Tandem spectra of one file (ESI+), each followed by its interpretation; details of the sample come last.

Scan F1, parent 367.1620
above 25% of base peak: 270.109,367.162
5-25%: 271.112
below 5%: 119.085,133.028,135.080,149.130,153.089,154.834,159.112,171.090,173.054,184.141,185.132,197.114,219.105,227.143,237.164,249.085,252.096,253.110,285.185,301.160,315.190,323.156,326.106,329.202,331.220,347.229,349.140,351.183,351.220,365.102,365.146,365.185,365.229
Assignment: Ion formula probably C19H24N2NaO4+. A better scan would help confirm this. It comes off at 225 s.
Assigned peaks: 119.085 C9H11+ | 171.090 C11H11N2+ | 185.132 C14H17+ | 197.114 C9H18NaO3+ | 227.143 C16H19O+ | 237.164 C18H21+ | 252.096 C14H15NNaO2+ | 367.162 precursor

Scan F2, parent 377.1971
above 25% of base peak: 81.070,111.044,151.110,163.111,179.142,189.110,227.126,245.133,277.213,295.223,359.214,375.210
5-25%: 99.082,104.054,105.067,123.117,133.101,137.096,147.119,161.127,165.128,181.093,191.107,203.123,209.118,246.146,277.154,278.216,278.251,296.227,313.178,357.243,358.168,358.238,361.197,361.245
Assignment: Fragments with one fitting formula: 165.128 C11H17O+, 123.117 C9H15+, 81.070 C6H9+. Candidate ion formulas, none certain: C18H33O6S+, score 0.21. It comes off at 237 s.

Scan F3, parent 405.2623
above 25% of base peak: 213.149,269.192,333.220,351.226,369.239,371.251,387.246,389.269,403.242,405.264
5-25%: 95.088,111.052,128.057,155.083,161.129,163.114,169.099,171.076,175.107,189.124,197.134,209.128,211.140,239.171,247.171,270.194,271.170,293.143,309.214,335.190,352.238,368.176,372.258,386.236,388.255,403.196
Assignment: Composition C24H37O5+; not identified further. It comes off at 234 s.

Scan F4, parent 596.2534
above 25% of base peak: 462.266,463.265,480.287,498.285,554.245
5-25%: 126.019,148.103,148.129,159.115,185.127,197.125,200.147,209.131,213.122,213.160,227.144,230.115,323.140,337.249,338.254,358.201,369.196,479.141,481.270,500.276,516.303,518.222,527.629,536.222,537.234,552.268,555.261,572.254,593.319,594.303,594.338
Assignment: Ion C26H46NO10S2+, likely [M+H]+ of C26H45NO10S2; structure open. Likely class: Steroids and steroid derivatives. It comes off at 229 s.
Assigned peaks: 126.019 C5H4NO3+ | 159.115 C12H15+ | 200.147 C11H22NS+ | 209.131 C16H17+ | 213.160 C16H21+ | 227.144 C13H23OS+ | 230.115 C14H16NO2+ | 323.140 C24H19O+ | 337.249 C24H33O+ | 338.254 C16H36NO6+ | 358.201 C18H32NO4S+ | 463.265 C23H43O7S+ | 498.285 C26H44NO6S+ loss of H2O4S | 518.222 C24H40NO7S2+ loss of C2H6O3 | 554.245 C24H44NO9S2+ loss of C2H2O
Candidates for C26H45NO10S2 [M+H]+, with the chance of each: 0.31 3-Sulfocholyltaurine, CC(CCC(=O)NCCS(=O)(=O)O)C1CCC2C3C(O)CC4CC(OS(=O)(=O)O)CCC4(C)C3CC(O)C12C | 0.15 CC(CCC(=O)NCCS(=O)(=O)O)C1CCC2C3C(OS(=O)(=O)O)CC4CC(O)CCC4(C)C3CC(O)C12C | 0.06 CC(CCC(=O)NCCS(=O)(=O)O)C1CCC2C3C(OS(=O)(=O)O)C(O)C4CC(O)CCC4(C)C3CCC12C | 0.48 something else

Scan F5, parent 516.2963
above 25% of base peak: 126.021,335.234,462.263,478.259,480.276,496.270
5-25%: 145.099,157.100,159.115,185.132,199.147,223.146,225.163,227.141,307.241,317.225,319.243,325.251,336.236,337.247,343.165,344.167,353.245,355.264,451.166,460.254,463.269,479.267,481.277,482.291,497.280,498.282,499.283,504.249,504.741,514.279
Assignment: [M+H]+ of C26H45NO7S; probably taurohyocholic acid, CC(CCC(=O)NCCS(=O)(=O)O)C1CCC2C3C(O)C(O)C4CC(O)CCC4(C)C3CCC12C or a near isomer. Likely class: Steroids and steroid derivatives. It comes off at 238 s.
Assigned peaks: 126.021 C2H8NO3S+ | 145.099 C11H13+ | 157.100 C12H13+ | 159.115 C12H15+ | 185.132 C14H17+ | 199.147 C15H19+ | 223.146 C17H19+ | 225.163 C17H21+ | 227.141 C16H19O+ | 335.234 C24H31O+ | 344.167 C16H26NO7+ | 462.263 C26H40NO4S+ loss of 3 H2O | 480.276 C26H42NO5S+ loss of 2 H2O | 498.282 C26H44NO6S+ loss of H2O
Candidates for C26H45NO7S [M+H]+, with the chance of each: 0.25 taurohyocholic acid, CC(CCC(=O)NCCS(=O)(=O)O)C1CCC2C3C(O)C(O)C4CC(O)CCC4(C)C3CCC12C | 0.05 CC(CCC(=O)NCCS(=O)(=O)O)C1CCC2C3CC(O)C4CC(O)CCC4(C)C3CC(O)C12C | 0.03 CC(CCC(=O)NCCS(=O)(=O)O)C1CCC2C3(O)CCC4CC(O)CCC4(C)C3CC(O)C12C | 0.67 something else

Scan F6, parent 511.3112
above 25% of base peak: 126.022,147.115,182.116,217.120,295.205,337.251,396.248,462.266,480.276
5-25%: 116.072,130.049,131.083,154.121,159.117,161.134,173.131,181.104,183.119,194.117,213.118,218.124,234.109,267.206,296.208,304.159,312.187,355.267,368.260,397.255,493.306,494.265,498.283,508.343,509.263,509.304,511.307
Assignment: Ion C25H43N4O7+, likely [M+H]+ of C25H42N4O7; structure open. It comes off at 232 s.
Assigned peaks: 130.049 C5H8NO3+ | 147.115 C11H15+ | 154.121 C9H16NO+ | 159.117 C12H15+ | 173.131 C13H17+ | 182.116 C10H16NO2+ | 194.117 C11H16NO2+ | 213.118 C5H17N4O5+ | 267.206 C15H27N2O2+ | 355.267 C18H35N4O3+ | 368.260 C17H38NO7+ | 396.248 C20H34N3O5+

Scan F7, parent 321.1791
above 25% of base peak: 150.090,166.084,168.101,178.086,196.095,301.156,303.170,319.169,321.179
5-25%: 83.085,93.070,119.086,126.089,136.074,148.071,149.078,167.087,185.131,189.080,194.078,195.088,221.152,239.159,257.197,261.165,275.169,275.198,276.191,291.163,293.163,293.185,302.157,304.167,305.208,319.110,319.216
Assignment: Ion formula probably C17H25N2O4+. A better scan would help confirm this. It comes off at 223 s.
Assigned peaks: 83.085 C6H11+ | 93.070 C7H9+ | 119.086 C9H11+ | 126.089 C7H12NO+ | 136.074 C8H10NO+ | 150.090 C9H12NO+ | 166.084 C9H12NO2+ | 168.101 C9H14NO2+ | 178.086 C10H12NO2+ | 185.131 C14H17+ | 194.078 C10H12NO3+ | 196.095 C10H14NO3+ | 221.152 C14H21O2+ | 293.185 C16H25N2O3+ loss of CO | 303.170 C17H23N2O3+ loss of H2O | 321.179 precursor

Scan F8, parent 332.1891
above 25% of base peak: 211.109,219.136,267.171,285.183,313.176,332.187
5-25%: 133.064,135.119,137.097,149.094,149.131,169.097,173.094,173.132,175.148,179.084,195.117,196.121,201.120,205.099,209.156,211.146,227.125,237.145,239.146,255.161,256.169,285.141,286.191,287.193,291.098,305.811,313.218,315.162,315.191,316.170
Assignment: Ion formula probably C16H30NO4S+. This spectrum alone may not be enough to confirm it. It comes off at 233 s.

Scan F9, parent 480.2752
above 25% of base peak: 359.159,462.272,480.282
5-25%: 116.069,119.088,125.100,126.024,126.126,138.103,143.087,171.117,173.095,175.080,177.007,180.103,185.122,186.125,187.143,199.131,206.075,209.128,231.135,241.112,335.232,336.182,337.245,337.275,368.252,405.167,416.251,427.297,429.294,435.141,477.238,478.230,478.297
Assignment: Fragments with one fitting formula: 126.126 C8H16N+, 116.069 C5H10NO2+. It comes off at 232 s.

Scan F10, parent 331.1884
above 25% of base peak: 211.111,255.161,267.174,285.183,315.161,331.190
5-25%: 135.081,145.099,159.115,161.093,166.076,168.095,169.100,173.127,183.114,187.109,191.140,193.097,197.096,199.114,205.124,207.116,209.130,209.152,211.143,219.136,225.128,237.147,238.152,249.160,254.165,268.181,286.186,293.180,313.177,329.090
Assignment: Composition C20H27O4+; not identified further. A better scan would help confirm this. It comes off at 235 s.
Assigned peaks: 145.099 C11H13+ | 159.115 C12H15+ | 169.100 C13H13+ | 183.114 C14H15+ | 191.140 C13H19O+ | 197.096 C14H13O+ | 209.130 C16H17+ | 209.152 C13H21O2+ | 211.111 C15H15O+ | 219.136 C14H19O2+ | 225.128 C16H17O+ | 237.147 C14H21O3+ loss of C6H6O | 249.160 C19H21+ loss of CH6O4 | 267.174 C19H23O+ loss of CH2O2 + H2O | 285.183 C19H25O2+ loss of CH2O2 | 313.177 C20H25O3+ loss of H2O | 331.190 precursor

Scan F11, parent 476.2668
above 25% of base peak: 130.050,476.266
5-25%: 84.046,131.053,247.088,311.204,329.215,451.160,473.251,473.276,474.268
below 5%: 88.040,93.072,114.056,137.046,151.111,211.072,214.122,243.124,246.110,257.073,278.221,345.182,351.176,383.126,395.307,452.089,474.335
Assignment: Ion formula probably C23H42NO7S+. A better scan would help confirm this. It comes off at 225 s.
Assigned peaks: 114.056 C5H8NO2+ | 130.050 C5H8NO3+ | 476.266 precursor

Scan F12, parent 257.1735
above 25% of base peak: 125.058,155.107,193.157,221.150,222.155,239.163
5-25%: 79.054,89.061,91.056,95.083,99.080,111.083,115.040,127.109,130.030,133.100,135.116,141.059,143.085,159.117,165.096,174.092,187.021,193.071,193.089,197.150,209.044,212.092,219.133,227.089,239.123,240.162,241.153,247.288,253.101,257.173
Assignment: Ion formula probably C14H25O4+. It comes off at 226 s.

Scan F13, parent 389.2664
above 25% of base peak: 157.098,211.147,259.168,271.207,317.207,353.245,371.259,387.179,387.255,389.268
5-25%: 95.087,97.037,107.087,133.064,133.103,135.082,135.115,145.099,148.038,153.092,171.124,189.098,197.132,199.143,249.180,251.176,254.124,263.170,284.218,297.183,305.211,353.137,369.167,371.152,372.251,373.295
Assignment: Composition C24H37O4+; not identified further. It comes off at 223 s.

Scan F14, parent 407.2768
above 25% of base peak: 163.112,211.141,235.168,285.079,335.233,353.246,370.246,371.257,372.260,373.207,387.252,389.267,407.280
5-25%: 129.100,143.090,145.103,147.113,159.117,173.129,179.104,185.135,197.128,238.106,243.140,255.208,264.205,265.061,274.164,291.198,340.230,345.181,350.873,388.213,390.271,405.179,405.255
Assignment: Mass differences fit H2O to 389.267, 2 H2O to 371.257, 3 H2O to 353.246. Fragments with one fitting formula: 159.117 C12H15+. It comes off at 222 s.

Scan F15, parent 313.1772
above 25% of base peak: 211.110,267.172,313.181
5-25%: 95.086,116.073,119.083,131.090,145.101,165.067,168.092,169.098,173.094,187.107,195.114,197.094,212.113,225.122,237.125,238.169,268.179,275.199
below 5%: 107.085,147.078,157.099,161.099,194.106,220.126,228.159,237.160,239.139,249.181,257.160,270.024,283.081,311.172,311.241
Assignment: Ion formula probably C20H25O3+. A better scan would help confirm this. It comes off at 237 s.
Assigned peaks: 95.086 C7H11+ | 107.085 C8H11+ | 145.101 C11H13+ | 147.078 C10H11O+ | 157.099 C12H13+ | 165.067 C13H9+ | 173.094 C12H13O+ | 197.094 C14H13O+ | 211.110 C15H15O+ | 237.125 C17H17O+ loss of C3H8O2 | 237.160 C18H21+ loss of C2H4O3 | 267.172 C19H23O+ loss of CH2O2 | 313.181 precursor

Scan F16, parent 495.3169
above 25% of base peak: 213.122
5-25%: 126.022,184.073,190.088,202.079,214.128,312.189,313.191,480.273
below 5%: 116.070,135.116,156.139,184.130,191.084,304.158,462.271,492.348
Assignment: Ion formula probably C25H43N4O6+. It comes off at 234 s.
Assigned peaks: 116.070 C5H10NO2+ | 202.079 C7H12N3O4+ | 213.122 C10H17N2O3+ | 312.189 C15H26N3O4+

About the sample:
Species: Mus musculus
Instrument: maXis
Sample metadata: method: reverse phase C18, ESI positive, maXis Impact HD; material: feces; time: 5 months; antibiotics: none; treatment: high-fat diet; health: FVB, NASH driven HCC, no IgA; extract: ethanol-water (9:1); strain: FVB; genotype: Iga knockout
Data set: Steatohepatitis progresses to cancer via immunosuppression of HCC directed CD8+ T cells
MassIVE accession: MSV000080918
